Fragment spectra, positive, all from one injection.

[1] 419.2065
strong (>30%): 419.2046 [C23H31O7+ precursor] 149.0236 [C8H5O3+] 85.1015 [C6H13+]
medium (5-30%): 401.1939 107.0860 [C8H11+] 109.0651 [C7H9O+] 383.2231 109.1015 [C8H13+] 95.0859 [C7H11+] 135.0808 [C9H11O+] 93.0701 [C7H9+] 133.1013 [C10H13+] 173.0966 [C12H13O+] 177.0913 [C11H13O2+] 301.9001 81.0703 [C6H9+] 121.1015 [C9H13+] 267.1369 145.1017 [C11H13+] 313.1793 [C20H25O3+ (C3H6O4 lost)] 149.0969 [C10H13O+] 373.2016 [C22H29O5+ (CH2O2 lost)] 159.1173 [C12H15+] 105.0701 [C8H9+] 147.0810 [C10H11O+] 341.1752 [C21H25O4+ (C2H6O3 lost)] 111.0807 [C7H11O+] 355.1922 [C22H27O4+ (CH2O2 + H2O lost)] 119.0857 [C9H11+] 97.0651 [C6H9O+] 95.0494 [C6H7O+] 337.2170 191.1072 [C12H15O2+] 341.2131 [C22H29O3+ (CH2O4 lost)] 359.1854 [C21H27O5+ (C2H4O2 lost)] 143.0863 [C11H11+]
Annotation: Ion formula probably C23H31O7+. Estimated probability 0.70. RT 8.5 min.

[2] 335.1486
strong (>30%): 335.1489 [C18H23O6+ precursor] 285.1233 257.1301 303.1336 317.1390 [C18H21O5+ (H2O lost)] 271.1332 [C17H19O3+ (CH2O2 + H2O lost)] 289.1439 [C17H21O4+ (CH2O2 lost)] 317.1755
medium (5-30%): 243.1385 [C16H19O2+ (C2H4O4 lost)] 229.1210 299.1276 [C18H19O4+ (2 H2O lost)] 299.1642 271.1694 201.1275 [C14H17O+ (C4H6O5 lost)] 215.1070 [C14H15O2+ (C4H8O4 lost)] 275.1293 [C16H19O4+ (C2H4O2 lost)] 159.1172 [C12H15+ (C6H8O6 lost)] 187.1116 [C13H15O+ (C5H8O5 lost)] 211.1116 [C15H15O+ (C3H8O5 lost)] 173.0962 [C12H13O+ (C6H10O5 lost)] 157.1014 [C12H13+ (C6H10O6 lost)] 227.1439 [C16H19O+ (C2H4O5 lost)] 225.1277 [C16H17O+ (C2H6O5 lost)] 171.1171 [C13H15+ (C5H8O6 lost)] 253.1219 [C17H17O2+ (CH6O4 lost)] 289.1799 145.1016 [C11H13+ (C7H10O6 lost)] 197.1329 [C15H17+ (C3H6O6 lost)] 183.1174 [C14H15+ (C4H8O6 lost)] 159.0807 [C11H11O+ (C7H12O5 lost)] 185.1330 [C14H17+ (C4H6O6 lost)] 133.1012 [C10H13+] 161.0968 [C11H13O+ (C7H10O5 lost)] 201.0913 [C13H13O2+ (C5H10O4 lost)] 95.0493 [C6H7O+] 119.0859 [C9H11+]
Annotation: The ion is C18H23O6+. Estimated probability 0.91. RT 6.0 min.

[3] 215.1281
strong (>30%): 215.1280 [C11H19O4+ precursor] 133.1013 [C10H13+ (CH6O4 lost)] 151.1119 [C10H15O+ (CH2O2 + H2O lost)]
medium (5-30%): 109.1013 [C8H13+ (C3H6O4 lost)] 161.0963 [C11H13O+ (3 H2O lost)] 91.0543 [C7H7+ (C4H12O4 lost)] 107.0856 [C8H11+ (C3H8O4 lost)] 179.1068 [C11H15O2+ (2 H2O lost)] 105.0700 [C8H9+ (C3H10O4 lost)] 197.1169 [C11H17O3+ (H2O lost)] 81.0701 [C6H9+ (C5H10O4 lost)] 119.0856 [C9H11+ (C2H8O4 lost)]
weak (<5%): 143.0857 [C11H11+ (H8O4 lost)] 93.0700 [C7H9+ (C4H10O4 lost)] 123.1170 [C9H15+ (C2H4O4 lost)] 137.0964 [C9H13O+ (C2H6O3 lost)] 95.0855 165.0910 169.1226 95.0493 123.0804 83.0493 109.0648 117.0699 85.0649 79.0544 99.0443 83.0857 101.0236 155.1064 155.0704 127.0756
Annotation: A weak lead: FA 11:2;O2, C11H18O4, [M+H]+. Estimated probability 0.61. RT 6.1 min.

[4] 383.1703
strong (>30%): 383.1699 [C19H27O8+ precursor] 365.1581 301.1431 [C18H21O4+ (CH6O4 lost)] 319.1543 [C18H23O5+ (CH2O2 + H2O lost)] 347.1488 [C19H23O6+ (2 H2O lost)] 259.1325 [C16H19O3+ (C3H8O5 lost)] 273.1474 287.1284 [C17H19O4+ (C2H8O4 lost)] 107.0858 [C8H11+] 305.1383 [C17H21O5+ (C2H6O3 lost)] 245.1169 [C15H17O3+ (C4H10O5 lost)] 273.1127 [C16H17O4+ (C3H10O4 lost)] 189.0908 [C12H13O2+ (C7H14O6 lost)] 159.1169 [C12H15+] 347.1870 241.1227 [C16H17O2+ (C3H10O6 lost)] 119.0857 [C9H11+] 161.0965 [C11H13O+] 217.1228 [C14H17O2+ (C5H10O6 lost)] 213.1281 [C15H17O+ (C4H10O7 lost)] 203.1068 [C13H15O2+ (C6H12O6 lost)] 231.1391 [C15H19O2+ (C4H8O6 lost)] 337.1641 [C18H25O6+ (CH2O2 lost)] 109.0649 [C7H9O+] 177.0910 [C11H13O2+] 187.1124 [C13H15O+ (C6H12O7 lost)] 329.1413 255.1391 [C17H19O2+ (C2H8O6 lost)] 269.1175 [C17H17O3+ (C2H10O5 lost)] 135.0806 [C9H11O+] 153.0553 [C8H9O3+] 199.1120 [C14H15O+ (C5H12O7 lost)] 193.0853 [C11H13O3+ (C8H14O5 lost)] 333.1339 [C18H21O6+ (CH6O2 lost)] 301.1786 175.1116 [C12H15O+]
Annotation: Ion C19H27O8+, likely [M+H]+ of C19H26O8; structure open. Estimated probability 0.95. RT 6.2 min.

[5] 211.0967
strong (>30%): 149.0600 [C9H9O2+ (C2H6O2 lost)] 105.0337 [C7H5O+ (C4H10O3 lost)]
medium (5-30%): 95.0493 [C6H7O+ (C5H8O3 lost)] 151.0756 [C9H11O2+ (C2H4O2 lost)] 109.0649 [C7H9O+ (C4H6O3 lost)] 165.0911 [C10H13O2+ (CH2O2 lost)] 123.0808 [C8H11O+ (C3H4O3 lost)] 193.1222 105.0700 [C8H9+ (C3H6O4 lost)] 151.1120 107.0857 [C8H11+ (C3H4O4 lost)] 133.1012 [C10H13+ (CH2O4 lost)] 211.0981 [C11H15O4+ precursor] 179.0710 [C10H11O3+ (CH4O lost)] 193.0864 [C11H13O3+ (H2O lost)] 119.0857 [C9H11+ (C2H4O4 lost)] 137.0963 [C9H13O+ (C2H2O3 lost)] 193.1349 95.0856 [C7H11+ (C4H4O4 lost)] 109.1014 [C8H13+ (C3H2O4 lost)]
weak (<5%): 93.0700 [C7H9+ (C4H6O4 lost)] 147.1171 133.0652 [C9H9O+ (C2H6O3 lost)] 81.0702 [C6H9+ (C5H6O4 lost)] 99.0444 [C5H7O2+ (C6H8O2 lost)] 135.0805 [C9H11O+ (C2H4O3 lost)] 147.0808 [C10H11O+ (CH2O2 + H2O lost)] 97.0649 91.0543 137.0601 79.0546 83.0495 165.1264 175.1109 121.1011 179.1070
Annotation: [M+H]+ of C11H14O4; best candidate, uncertain: 2-(2-Hydroxyethoxy)ethyl benzoate, O=C(OCCOCCO)c1ccccc1. Likely class: Benzene and substituted derivatives. Estimated probability 0.55. RT 5.8 min.
Structure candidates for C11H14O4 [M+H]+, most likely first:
2-(2-Hydroxyethoxy)ethyl benzoate, O=C(OCCOCCO)c1ccccc1 55%
something else 45%

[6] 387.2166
strong (>30%): 371.1843 [C22H27O5+ (CH4 lost)] 357.1696 [C21H25O5+ (C2H6 lost)] 133.1012 [C10H13+] 371.2235 95.0857 [C7H11+] 91.0544 [C7H7+] 171.1167 [C13H15+] 325.1787 143.0857 [C11H11+] 223.1490 [C17H19+ (C6H12O5 lost)] 105.0699 [C8H9+] 159.1175 [C12H15+] 119.0859 [C9H11+] 93.0701 [C7H9+] 147.0805 [C10H11O+] 121.1011 [C9H13+] 157.1015 [C12H13+] 255.1370 173.0968 [C12H13O+]
medium (5-30%): 95.0493 [C6H7O+] 123.0806 [C8H11O+] 297.1839 81.0702 [C6H9+] 107.0856 [C8H11+] 325.2163 [C22H29O2+ (CH2O3 lost)] 145.1012 [C11H13+] 311.1645 [C20H23O3+ (C3H8O2 lost)] 353.1757 [C22H25O4+ (CH6O lost)] 109.0650 [C7H9O+] 173.1328 [C13H17+] 161.0962 [C11H13O+] 183.1166 [C14H15+] 135.0803 [C9H11O+] 343.1906 [C21H27O4+ (C2H4O lost)] 147.1172 [C11H15+] 241.1227 [C16H17O2+ (C7H14O3 lost)]
Annotation: Ion formula probably C23H31O5+. Estimated probability 0.52. RT 8.8 min.

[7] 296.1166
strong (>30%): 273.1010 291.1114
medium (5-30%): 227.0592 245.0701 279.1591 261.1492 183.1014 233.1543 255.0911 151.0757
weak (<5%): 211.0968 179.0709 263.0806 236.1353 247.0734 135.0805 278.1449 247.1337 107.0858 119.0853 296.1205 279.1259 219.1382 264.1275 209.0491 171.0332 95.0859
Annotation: Ion formula probably C11H22NO6S+. The call may need more than this one scan. Much of the strong signal is not assigned to this ion. RT 8.0 min.

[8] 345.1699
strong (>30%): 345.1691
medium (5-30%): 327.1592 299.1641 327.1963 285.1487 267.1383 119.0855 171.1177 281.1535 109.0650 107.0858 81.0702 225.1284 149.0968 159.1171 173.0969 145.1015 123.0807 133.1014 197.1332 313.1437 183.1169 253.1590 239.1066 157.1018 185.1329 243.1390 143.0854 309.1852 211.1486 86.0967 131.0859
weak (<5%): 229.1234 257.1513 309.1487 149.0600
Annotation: Losses from the precursor: H2O to 327.1592, CH2O2 to 299.1641, C2H4O2 to 285.1487, CH2O2 + H2O to 281.1535. By mass alone: 171.1177 C13H15+, 159.1171 C12H15+, 157.1018 C12H13+, 149.0968 C10H13O+, 145.1015 C11H13+, 143.0854 C11H11+, 133.1014 C10H13+, 131.0859 C10H11+, 123.0807 C8H11O+, 119.0855 C9H11+, 109.0650 C7H9O+, 107.0858 C8H11+, 86.0967 C5H12N+, 81.0702 C6H9+. Possible markers: 86.0967 (leucine or isoleucine immonium). Formula: undetermined. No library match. RT 8.1 min.

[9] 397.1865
strong (>30%): 301.1432 [C18H21O4+ (C2H8O4 lost)] 379.1754 [C20H27O7+ (H2O lost)] 361.1655 [C20H25O6+ (2 H2O lost)] 119.0856 [C9H11+] 333.1706 [C19H25O5+ (CH2O2 + H2O lost)] 109.0653 [C7H9O+] 273.1462 362.1669 135.0808 [C9H11O+] 319.1556 [C18H23O5+ (C2H6O3 lost)] 255.1378 [C17H19O2+ (C3H10O6 lost)] 123.0807 [C8H11O+] 107.0859 [C8H11+] 259.1336 [C16H19O3+ (C4H10O5 lost)] 343.1557 [C20H23O5+ (3 H2O lost)] 241.1229 215.1072 [C14H15O2+ (C6H14O6 lost)] 187.1120 [C13H15O+] 273.1119 121.1014 [C9H13+] 173.0966 [C12H13O+] 283.1336 [C18H19O3+ (C2H10O5 lost)] 315.1589 [C19H23O4+ (CH6O4 lost)] 213.1281 [C15H17O+ (C5H12O7 lost)] 149.0962 [C10H13O+] 203.1071 [C13H15O2+ (C7H14O6 lost)] 157.1016 [C12H13+] 189.0916 [C12H13O2+] 159.0811 [C11H11O+] 287.1643 [C18H23O3+ (C2H6O5 lost)] 93.0701 [C7H9+] 95.0493 [C6H7O+] 379.1364 287.1280 [C17H19O4+ (C3H10O4 lost)] 219.1021 [C13H15O3+ (C7H14O5 lost)] 161.0961 [C11H13O+]
Annotation: Ion formula probably C20H29O8+. Estimated probability 0.81. RT 6.8 min.

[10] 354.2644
strong (>30%): 155.1069 [C9H15O2+ (C11H21NO2 lost)]
medium (5-30%): 113.0963 [C7H13O+] 319.1538 337.1649 97.0648 [C6H9O+] 291.1595 319.1916 305.1385 273.1488 95.0860 [C7H11+] 259.1326
weak (<5%): 231.1395 277.1436 301.1802 287.1268 337.2005 301.1435 217.1232 121.1016 273.1820
Annotation: Ion C20H36NO4+, likely [M+NH4]+ of C20H32O4; structure open. Estimated probability 0.75. RT 7.9 min.

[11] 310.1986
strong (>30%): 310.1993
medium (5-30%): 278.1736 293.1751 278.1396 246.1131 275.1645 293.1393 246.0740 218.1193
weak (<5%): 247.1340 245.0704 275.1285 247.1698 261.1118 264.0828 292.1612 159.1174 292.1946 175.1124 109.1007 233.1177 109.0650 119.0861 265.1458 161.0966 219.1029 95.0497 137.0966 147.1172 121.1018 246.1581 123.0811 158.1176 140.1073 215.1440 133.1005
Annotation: Ion formula probably C15H29NNaO4+. This ion alone may not settle the call. RT 8.0 min.

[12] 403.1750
strong (>30%): 403.1746 [C20H28NaO7+ precursor]
medium (5-30%): 385.1619 [C20H26NaO6+ (H2O lost)] 357.1708 385.2102 339.1602 133.1015 [C10H13+] 325.1445 [C20H21O4+ (H7NaO3 lost)] 339.1970 367.1906 311.1642 [C20H23O3+ (H5NaO4 lost)] 279.1362 [C17H20NaO2+ (C3H8O5 lost)] 297.1491 [C19H21O3+ (CH7NaO4 lost)] 109.0651 [C7H9O+] 81.0702 [C6H9+] 121.0650 [C8H9O+] 159.0807 [C11H11O+] 95.0493 [C6H7O+] 195.1172 [C15H15+] 107.0857 [C8H11+] 123.0806 [C8H11O+] 371.1516 367.1543 145.1018 [C11H13+] 157.1014 [C12H13+] 293.1523 [C18H22NaO2+ (C2H6O5 lost)] 171.1171 [C13H15+] 173.0969 [C12H13O+] 359.1857 265.1207 [C16H18NaO2+ (C4H10O5 lost)] 239.1066 341.1740 [C19H26NaO4+ (CH2O3 lost)] 257.1183 [C16H17O3+ (C4H11NaO4 lost)] 251.1426 [C18H19O+ (C2H9NaO6 lost)] 143.0861 [C11H11+] 183.1175 [C14H15+] 163.0758 [C10H11O2+]
Annotation: Ion formula probably C20H28NaO7+. This ion alone may not settle the call. Estimated probability 0.63. RT 6.8 min.

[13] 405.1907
strong (>30%): 405.1935 [C22H29O7+ precursor] 387.1895 387.1447 341.1756 [C21H25O4+ (CH2O2 + H2O lost)] 369.1724
medium (5-30%): 359.1491 [C20H23O6+ (C2H6O lost)] 267.1382 [C18H19O2+ (C4H10O5 lost)] 313.1429 [C19H21O4+ (C3H8O3 lost)] 341.1389 [C20H21O5+ (C2H8O2 lost)] 225.1277 [C16H17O+ (C6H12O6 lost)] 359.1871 [C21H27O5+ (CH2O2 lost)] 159.0809 [C11H11O+] 241.1223 [C16H17O2+ (C6H12O5 lost)] 95.0492 [C6H7O+] 369.1328 253.1228 [C17H17O2+ (C5H12O5 lost)] 323.1655 [C21H23O3+ (CH6O4 lost)] 281.1170 295.1323 [C19H19O3+ (C3H10O4 lost)] 135.0806 [C9H11O+] 313.1794 [C20H25O3+ (C2H4O4 lost)] 175.0753 [C11H11O2+] 209.1333 [C16H17+ (C6H12O7 lost)] 109.0649 [C7H9O+] 271.1336 [C17H19O3+ (C5H10O4 lost)] 157.1014 [C12H13+] 159.1172 [C12H15+] 173.0965 [C12H13O+] 165.0914 [C10H13O2+] 239.1434 [C17H19O+ (C5H10O6 lost)] 119.0857 [C9H11+] 227.1072 [C15H15O2+ (C7H14O5 lost)] 269.1527 213.1272 [C15H17O+ (C7H12O6 lost)] 281.1539 [C19H21O2+ (C3H8O5 lost)] 295.1698 [C20H23O2+ (C2H6O5 lost)]
Annotation: Ion formula probably C22H29O7+. Estimated probability 0.81. RT 5.9 min.

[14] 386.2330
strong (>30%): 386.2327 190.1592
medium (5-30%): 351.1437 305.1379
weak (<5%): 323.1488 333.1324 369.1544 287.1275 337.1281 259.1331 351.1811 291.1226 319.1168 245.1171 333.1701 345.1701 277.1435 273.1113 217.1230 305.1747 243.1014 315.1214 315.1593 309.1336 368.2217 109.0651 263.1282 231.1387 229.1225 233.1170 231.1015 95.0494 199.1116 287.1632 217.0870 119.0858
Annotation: Formula candidates: C23H32NO4+, score 0.75. Top candidate: [M+H]+ of C23H31NO4. Under C23H32NO4+: fragments: 287.1275 C17H19O4+, 277.1435 C16H21O4+, 273.1113 C16H17O4+, 259.1331 C16H19O3+, 245.1171 C15H17O3+, 190.1592 C13H20N+. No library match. RT 5.8 min.

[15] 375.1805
strong (>30%): 375.1791 [C21H27O6+ precursor]
medium (5-30%): 357.2079 357.1694 [C21H25O5+ (H2O lost)] 311.1643 [C20H23O3+ (CH2O2 + H2O lost)] 81.0703 [C6H9+] 95.0858 [C7H11+] 311.2018 157.1018 [C12H13+] 143.0859 [C11H11+] 343.1540 [C20H23O5+ (CH4O lost)] 183.1177 [C14H15+ (C7H12O6 lost)] 329.1745 [C20H25O4+ (CH2O2 lost)] 105.0701 [C8H9+] 145.1015 [C11H13+] 123.0808 [C8H11O+] 121.1014 [C9H13+] 135.0808 [C9H11O+] 173.0969 [C12H13O+] 297.1481 [C19H21O3+ (C2H6O3 lost)] 133.1013 [C10H13+] 269.1541 [C18H21O2+ (C3H6O4 lost)] 283.1695 [C19H23O2+ (C2H4O4 lost)] 255.1388 [C17H19O2+ (C4H8O4 lost)] 297.1860 [C20H25O2+ (CH2O4 lost)] 283.1334 [C18H19O3+ (C3H8O3 lost)] 95.0493 [C6H7O+] 161.0965 [C11H13O+] 119.0860 [C9H11+] 199.1122 [C14H15O+ (C7H12O5 lost)] 339.1973 339.1597 [C21H23O4+ (2 H2O lost)] 171.1174 [C13H15+] 209.1333 [C16H17+ (C5H10O6 lost)] 159.0802 [C11H11O+] 241.1228 [C16H17O2+ (C5H10O4 lost)]
weak (<5%): 203.1064 [C13H15O2+ (C8H12O4 lost)]
Annotation: The ion is C21H27O6+. Estimated probability 1.00. RT 8.3 min.

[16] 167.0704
strong (>30%): 149.0600 [C9H9O2+ (H2O lost)] 121.0650 [C8H9O+ (CH2O2 lost)] 84.9599 123.0442 [C7H7O2+ (C2H4O lost)] 95.0493 [C6H7O+ (C3H4O2 lost)]
medium (5-30%): 121.1013 102.9704 167.0706 [C9H11O3+ precursor] 149.0961 109.0650 [C7H9O+ (C2H2O2 lost)] 107.0857 139.1119
weak (<5%): 91.0544 135.0807 123.1171 93.0700 109.0286 120.9810 124.0520 143.9972 108.0572 81.0701
Annotation: Ion C9H11O3+, likely [M+H]+ of C9H10O3; structure open. Estimated probability 0.88. RT 5.9 min.
Structure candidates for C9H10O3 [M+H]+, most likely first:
2-(4-methoxyphenoxy)acetaldehyde, COc1ccc(OCC=O)cc1 24%
something else 76%

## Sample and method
Source given for the study: environmental samples
MS platform: Q-Exactive
Preparation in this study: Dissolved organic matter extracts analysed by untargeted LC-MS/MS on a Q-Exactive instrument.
Method: Q-Exactive LC-MS/MS
Material: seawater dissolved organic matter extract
Study: DOM Scripps Pier - 02162016
